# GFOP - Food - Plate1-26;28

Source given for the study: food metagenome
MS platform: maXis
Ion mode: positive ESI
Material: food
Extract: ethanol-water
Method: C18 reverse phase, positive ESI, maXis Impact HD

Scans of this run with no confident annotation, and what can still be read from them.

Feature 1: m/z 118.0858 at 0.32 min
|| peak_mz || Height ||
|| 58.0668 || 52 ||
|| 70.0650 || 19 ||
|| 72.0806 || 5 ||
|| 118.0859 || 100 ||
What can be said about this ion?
The ion is C5H12NO2+. This scan alone may not settle the call.

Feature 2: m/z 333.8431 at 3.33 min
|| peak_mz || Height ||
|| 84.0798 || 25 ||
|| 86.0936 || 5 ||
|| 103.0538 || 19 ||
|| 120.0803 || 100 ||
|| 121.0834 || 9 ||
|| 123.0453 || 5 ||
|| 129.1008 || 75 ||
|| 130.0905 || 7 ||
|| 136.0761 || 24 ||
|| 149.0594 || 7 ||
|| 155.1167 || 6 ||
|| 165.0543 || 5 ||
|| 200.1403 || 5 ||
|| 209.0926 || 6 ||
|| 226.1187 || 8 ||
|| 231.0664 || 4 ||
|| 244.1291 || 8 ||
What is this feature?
By mass alone: 120.0803 C8H10N+, 103.0538 C8H7+, 84.0798 C5H10N+. Commonly read as 120.0803 (phenylalanine immonium), 84.0798 (lysine or pipecolate immonium), though other structures fit. No formula scored well. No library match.

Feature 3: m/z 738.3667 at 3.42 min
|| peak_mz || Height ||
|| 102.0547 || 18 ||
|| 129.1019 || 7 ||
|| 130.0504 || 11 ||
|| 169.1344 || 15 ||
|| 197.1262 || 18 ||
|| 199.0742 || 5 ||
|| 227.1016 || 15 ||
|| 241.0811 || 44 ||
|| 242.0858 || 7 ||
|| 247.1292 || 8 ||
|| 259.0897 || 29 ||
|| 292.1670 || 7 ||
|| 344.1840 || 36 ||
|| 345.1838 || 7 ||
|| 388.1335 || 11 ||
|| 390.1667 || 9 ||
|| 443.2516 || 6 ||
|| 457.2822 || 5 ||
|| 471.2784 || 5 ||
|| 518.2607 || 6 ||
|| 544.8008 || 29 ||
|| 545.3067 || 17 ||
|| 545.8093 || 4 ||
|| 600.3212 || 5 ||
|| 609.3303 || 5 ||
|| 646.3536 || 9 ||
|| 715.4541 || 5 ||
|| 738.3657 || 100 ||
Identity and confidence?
By mass alone: 130.0504 C5H8NO3+, 102.0547 C4H8NO2+. No formula scored well. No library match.

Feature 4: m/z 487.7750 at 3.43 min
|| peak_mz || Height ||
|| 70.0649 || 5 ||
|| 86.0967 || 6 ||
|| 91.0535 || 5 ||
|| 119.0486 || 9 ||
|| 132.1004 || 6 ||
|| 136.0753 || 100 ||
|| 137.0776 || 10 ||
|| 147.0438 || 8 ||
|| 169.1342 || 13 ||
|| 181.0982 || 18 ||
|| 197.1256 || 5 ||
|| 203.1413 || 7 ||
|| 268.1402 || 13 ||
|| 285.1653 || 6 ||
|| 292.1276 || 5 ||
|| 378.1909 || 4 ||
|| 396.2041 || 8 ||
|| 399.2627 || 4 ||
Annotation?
By mass alone: 91.0535 C7H7+, 86.0967 C5H12N+. No formula scored well. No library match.

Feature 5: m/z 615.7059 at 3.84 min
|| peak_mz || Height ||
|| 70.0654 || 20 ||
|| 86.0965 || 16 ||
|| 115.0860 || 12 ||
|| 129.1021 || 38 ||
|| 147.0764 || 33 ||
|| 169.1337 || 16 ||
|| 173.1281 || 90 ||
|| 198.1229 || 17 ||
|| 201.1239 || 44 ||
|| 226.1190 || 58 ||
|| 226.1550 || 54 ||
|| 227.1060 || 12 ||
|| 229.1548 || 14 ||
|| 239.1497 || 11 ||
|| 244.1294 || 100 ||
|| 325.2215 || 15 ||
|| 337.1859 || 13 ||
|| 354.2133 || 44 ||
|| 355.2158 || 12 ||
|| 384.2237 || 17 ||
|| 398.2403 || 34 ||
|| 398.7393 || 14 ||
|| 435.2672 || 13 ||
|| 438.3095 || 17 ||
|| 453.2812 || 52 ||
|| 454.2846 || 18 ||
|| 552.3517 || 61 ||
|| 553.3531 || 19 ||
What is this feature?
By mass alone: 169.1337 C9H17N2O+, 129.1021 C6H13N2O+, 115.0860 C5H11N2O+, 86.0965 C5H12N+, 70.0654 C4H8N+. Commonly read as 86.0965 (leucine or isoleucine immonium), 70.0654 (proline immonium), though other structures fit. No formula scored well. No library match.

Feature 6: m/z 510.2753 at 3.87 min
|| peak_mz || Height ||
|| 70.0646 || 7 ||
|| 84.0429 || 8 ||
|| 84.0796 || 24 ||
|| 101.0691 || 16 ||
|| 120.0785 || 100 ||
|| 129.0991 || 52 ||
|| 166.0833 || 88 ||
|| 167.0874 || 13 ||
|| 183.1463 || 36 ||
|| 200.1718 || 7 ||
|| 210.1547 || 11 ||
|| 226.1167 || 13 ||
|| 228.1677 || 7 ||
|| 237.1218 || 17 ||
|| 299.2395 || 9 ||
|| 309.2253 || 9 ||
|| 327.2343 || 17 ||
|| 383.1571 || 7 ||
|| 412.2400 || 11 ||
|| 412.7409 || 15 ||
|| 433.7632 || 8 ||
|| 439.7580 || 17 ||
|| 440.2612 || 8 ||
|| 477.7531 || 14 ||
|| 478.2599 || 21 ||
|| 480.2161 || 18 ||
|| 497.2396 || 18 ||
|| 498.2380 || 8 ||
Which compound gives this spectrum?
By mass alone: 84.0796 C5H10N+, 70.0646 C4H8N+. Commonly read as 84.0796 (lysine or pipecolate immonium), though other structures fit. No formula scored well. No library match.

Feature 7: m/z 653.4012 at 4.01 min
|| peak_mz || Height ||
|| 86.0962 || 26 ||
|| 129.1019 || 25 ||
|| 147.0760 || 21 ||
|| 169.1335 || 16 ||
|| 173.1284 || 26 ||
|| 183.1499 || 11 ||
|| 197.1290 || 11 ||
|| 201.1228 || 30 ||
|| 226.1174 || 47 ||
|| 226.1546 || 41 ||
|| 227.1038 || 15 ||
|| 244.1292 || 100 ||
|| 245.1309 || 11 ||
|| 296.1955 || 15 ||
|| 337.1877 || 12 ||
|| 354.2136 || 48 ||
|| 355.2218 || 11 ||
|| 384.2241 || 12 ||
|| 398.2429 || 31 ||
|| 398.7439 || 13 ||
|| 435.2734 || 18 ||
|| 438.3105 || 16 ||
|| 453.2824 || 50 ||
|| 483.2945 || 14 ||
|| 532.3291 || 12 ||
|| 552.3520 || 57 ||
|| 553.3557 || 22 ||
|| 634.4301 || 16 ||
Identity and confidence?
By mass alone: 169.1335 C9H17N2O+, 147.0760 C5H11N2O3+, 86.0962 C5H12N+. Commonly read as 86.0962 (leucine or isoleucine immonium), though other structures fit. No formula scored well. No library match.

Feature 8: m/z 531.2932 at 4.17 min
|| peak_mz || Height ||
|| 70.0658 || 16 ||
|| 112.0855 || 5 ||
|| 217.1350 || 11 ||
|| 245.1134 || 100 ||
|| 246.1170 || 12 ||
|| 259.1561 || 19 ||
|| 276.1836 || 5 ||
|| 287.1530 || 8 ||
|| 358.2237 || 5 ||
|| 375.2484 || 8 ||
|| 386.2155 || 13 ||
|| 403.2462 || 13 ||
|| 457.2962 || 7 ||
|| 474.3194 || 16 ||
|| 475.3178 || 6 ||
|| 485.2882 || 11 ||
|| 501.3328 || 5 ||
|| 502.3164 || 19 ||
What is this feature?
By mass alone: 70.0658 C4H8N+. Commonly read as 70.0658 (proline immonium), though other structures fit. Formula candidates: C26H47N2O5S2+ (81% of fragment height). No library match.

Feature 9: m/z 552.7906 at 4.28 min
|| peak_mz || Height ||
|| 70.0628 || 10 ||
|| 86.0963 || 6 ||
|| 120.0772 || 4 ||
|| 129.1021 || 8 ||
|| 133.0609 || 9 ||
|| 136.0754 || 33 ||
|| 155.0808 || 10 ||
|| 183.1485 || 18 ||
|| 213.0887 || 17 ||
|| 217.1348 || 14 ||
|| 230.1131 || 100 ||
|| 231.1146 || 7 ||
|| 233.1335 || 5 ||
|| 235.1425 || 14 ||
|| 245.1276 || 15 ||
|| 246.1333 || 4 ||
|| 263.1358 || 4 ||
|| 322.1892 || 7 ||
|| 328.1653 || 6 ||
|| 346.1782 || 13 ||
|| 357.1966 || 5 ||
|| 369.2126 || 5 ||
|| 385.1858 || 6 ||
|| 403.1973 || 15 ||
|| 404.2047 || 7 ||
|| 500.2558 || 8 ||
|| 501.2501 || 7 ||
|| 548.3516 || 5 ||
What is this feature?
By mass alone: 129.1021 C6H13N2O+, 86.0963 C5H12N+. No formula scored well. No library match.

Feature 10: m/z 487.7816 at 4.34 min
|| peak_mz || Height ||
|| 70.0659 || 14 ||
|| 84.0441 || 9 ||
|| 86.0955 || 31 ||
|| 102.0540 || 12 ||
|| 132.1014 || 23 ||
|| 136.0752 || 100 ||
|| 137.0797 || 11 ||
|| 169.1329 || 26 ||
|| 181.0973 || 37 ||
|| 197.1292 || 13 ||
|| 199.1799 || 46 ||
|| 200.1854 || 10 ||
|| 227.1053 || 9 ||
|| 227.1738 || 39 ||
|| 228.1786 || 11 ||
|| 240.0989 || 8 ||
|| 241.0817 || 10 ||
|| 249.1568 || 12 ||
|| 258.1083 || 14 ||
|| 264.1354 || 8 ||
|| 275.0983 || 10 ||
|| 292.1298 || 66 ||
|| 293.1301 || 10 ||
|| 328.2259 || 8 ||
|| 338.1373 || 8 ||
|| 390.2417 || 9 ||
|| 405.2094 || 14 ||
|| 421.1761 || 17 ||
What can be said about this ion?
By mass alone: 102.0540 C4H8NO2+, 86.0955 C5H12N+, 84.0441 C4H6NO+, 70.0659 C4H8N+. Commonly read as 86.0955 (leucine or isoleucine immonium), though other structures fit. No formula scored well. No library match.

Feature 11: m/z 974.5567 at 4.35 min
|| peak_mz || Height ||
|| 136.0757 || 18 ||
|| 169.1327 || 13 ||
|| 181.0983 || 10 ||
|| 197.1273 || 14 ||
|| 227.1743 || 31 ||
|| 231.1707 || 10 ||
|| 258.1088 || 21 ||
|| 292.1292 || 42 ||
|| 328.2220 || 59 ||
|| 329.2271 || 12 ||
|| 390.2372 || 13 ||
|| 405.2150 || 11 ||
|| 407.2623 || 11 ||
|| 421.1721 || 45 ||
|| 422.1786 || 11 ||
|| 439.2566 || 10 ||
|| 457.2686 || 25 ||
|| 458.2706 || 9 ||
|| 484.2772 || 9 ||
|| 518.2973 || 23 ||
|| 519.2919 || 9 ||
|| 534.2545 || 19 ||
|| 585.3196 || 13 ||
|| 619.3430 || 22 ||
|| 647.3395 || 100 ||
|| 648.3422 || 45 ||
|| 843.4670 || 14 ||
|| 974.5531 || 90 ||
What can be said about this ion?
C47H76N9O13+; most likely C47H75N9O13 as [M+H]+. No structure assigned.
Peak formulas, by exact mass: 974.5531 C47H76N9O13+ (precursor); 231.1707 C11H23N2O3+; 227.1743 C12H23N2O2+; 197.1273 C10H17N2O2+; 169.1327 C9H17N2O+; 136.0757 C8H10NO+

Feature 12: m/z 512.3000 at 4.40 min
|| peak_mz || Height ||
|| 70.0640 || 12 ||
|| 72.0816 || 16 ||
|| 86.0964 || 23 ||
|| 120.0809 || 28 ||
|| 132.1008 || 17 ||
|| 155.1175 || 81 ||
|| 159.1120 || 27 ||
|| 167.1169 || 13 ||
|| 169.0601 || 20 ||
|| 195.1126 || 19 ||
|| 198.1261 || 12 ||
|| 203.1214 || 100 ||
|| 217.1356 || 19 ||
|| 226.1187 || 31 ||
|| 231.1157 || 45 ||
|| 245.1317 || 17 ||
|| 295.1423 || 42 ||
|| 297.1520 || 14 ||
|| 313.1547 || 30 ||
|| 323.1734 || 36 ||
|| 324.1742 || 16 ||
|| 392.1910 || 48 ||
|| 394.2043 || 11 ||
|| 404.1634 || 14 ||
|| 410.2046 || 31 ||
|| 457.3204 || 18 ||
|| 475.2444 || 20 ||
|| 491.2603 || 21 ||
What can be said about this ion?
By mass alone: 169.0601 C7H9N2O3+, 120.0809 C8H10N+, 86.0964 C5H12N+, 70.0640 C4H8N+. Commonly read as 120.0809 (phenylalanine immonium), 86.0964 (leucine or isoleucine immonium), though other structures fit. No formula scored well. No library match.

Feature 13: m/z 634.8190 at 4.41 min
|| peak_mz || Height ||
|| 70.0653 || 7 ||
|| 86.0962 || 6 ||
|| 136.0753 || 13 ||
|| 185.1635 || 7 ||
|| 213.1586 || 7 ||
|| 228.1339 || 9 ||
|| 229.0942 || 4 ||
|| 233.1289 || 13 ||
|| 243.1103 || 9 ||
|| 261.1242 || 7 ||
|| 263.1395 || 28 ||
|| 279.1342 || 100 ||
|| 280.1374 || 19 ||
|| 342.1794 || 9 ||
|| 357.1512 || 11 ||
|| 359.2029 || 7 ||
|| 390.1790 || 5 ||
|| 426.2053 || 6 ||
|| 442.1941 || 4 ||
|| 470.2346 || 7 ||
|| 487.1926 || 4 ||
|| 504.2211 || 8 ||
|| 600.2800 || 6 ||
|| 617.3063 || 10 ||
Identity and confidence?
By mass alone: 86.0962 C5H12N+, 70.0653 C4H8N+. No formula scored well. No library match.

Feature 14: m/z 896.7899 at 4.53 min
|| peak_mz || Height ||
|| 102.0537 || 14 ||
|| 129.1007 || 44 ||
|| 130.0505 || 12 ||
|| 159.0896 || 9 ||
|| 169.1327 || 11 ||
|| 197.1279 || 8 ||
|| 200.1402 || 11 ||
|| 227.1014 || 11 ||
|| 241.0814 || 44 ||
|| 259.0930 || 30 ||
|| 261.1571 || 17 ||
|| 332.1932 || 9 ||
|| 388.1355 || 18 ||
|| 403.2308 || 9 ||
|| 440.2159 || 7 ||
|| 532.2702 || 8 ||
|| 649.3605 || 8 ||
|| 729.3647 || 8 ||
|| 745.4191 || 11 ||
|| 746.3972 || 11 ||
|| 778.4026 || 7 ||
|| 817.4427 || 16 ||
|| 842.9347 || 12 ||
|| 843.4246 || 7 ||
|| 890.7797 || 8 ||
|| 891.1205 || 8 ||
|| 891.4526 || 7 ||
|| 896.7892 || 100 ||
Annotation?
By mass alone: 130.0505 C5H8NO3+, 102.0537 C4H8NO2+. No formula scored well. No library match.

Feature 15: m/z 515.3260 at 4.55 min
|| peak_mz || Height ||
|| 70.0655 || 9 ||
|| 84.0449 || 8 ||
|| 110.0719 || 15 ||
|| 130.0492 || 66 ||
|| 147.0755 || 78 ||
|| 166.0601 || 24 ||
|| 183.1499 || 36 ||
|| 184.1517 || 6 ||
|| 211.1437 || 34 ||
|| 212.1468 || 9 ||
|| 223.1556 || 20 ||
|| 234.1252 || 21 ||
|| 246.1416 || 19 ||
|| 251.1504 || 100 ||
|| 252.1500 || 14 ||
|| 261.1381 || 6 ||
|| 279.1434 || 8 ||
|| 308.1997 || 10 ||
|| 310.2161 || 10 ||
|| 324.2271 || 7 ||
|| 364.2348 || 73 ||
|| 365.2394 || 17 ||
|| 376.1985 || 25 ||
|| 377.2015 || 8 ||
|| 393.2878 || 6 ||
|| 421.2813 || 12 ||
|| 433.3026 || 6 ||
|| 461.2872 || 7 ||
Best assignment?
By mass alone: 147.0755 C5H11N2O3+, 130.0492 C5H8NO3+, 84.0449 C4H6NO+, 70.0655 C4H8N+. No formula scored well. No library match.
